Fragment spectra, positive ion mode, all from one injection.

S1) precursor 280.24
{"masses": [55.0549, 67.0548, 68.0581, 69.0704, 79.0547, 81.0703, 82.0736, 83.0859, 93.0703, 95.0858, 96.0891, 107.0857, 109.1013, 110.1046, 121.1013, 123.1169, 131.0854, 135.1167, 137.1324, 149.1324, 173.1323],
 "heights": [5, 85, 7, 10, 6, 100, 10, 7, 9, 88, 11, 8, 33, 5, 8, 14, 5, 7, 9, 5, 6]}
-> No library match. No formula scored well. Fragments with one fitting formula: 137.1324 C10H17+, 123.1169 C9H15+, 109.1013 C8H13+, 107.0857 C8H11+, 95.0858 C7H11+, 93.0703 C7H9+, 83.0859 C6H11+, 81.0703 C6H9+, 79.0547 C6H7+. Observed at 5.7 min.

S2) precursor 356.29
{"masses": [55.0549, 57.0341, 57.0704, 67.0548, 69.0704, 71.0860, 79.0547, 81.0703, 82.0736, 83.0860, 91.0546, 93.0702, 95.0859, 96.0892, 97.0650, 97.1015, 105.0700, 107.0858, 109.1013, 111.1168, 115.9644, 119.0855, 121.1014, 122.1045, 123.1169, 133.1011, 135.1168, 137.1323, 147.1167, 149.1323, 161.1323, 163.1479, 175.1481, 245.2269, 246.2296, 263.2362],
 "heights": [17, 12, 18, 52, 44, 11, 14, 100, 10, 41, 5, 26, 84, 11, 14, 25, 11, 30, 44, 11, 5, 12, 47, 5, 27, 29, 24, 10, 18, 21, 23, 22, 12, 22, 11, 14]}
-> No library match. No formula scored well. Fragments with one fitting formula: 163.1479 C12H19+, 149.1323 C11H17+, 147.1167 C11H15+, 137.1323 C10H17+, 123.1169 C9H15+, 119.0855 C9H11+, 111.1168 C8H15+, 109.1013 C8H13+, 107.0858 C8H11+, 105.0700 C8H9+, 97.1015 C7H13+, 97.0650 C6H9O+, 95.0859 C7H11+, 93.0702 C7H9+, 91.0546 C7H7+, 83.0860 C6H11+, 81.0703 C6H9+, 79.0547 C6H7+, 71.0860 C5H11+, 57.0704 C4H9+. Observed at 5.7 min.

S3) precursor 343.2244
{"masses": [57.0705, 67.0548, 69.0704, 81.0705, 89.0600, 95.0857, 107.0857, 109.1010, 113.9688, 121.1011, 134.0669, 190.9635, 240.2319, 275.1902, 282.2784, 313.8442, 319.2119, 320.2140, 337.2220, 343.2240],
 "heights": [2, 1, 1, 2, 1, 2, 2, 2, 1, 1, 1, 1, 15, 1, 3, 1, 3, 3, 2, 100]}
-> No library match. No formula scored well. Fragments with one fitting formula: 109.1010 C8H13+, 107.0857 C8H11+, 95.0857 C7H11+, 89.0600 C4H9O2+, 69.0704 C5H9+. Observed at 5.7 min.

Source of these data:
Species: Euphorbiaceae
Acquired on: Q-Exactive Plus
Preparation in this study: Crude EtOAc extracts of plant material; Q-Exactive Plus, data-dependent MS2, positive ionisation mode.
Extract: ethyl acetate
Setting: New Caledonia
Method: Q-Exactive Plus, ddMS2, positive mode
Material: plant crude extract
Data set: New Caledonian Euphorbiaceae part1
Tags: euphorbiaceae, new-caledonia
Repository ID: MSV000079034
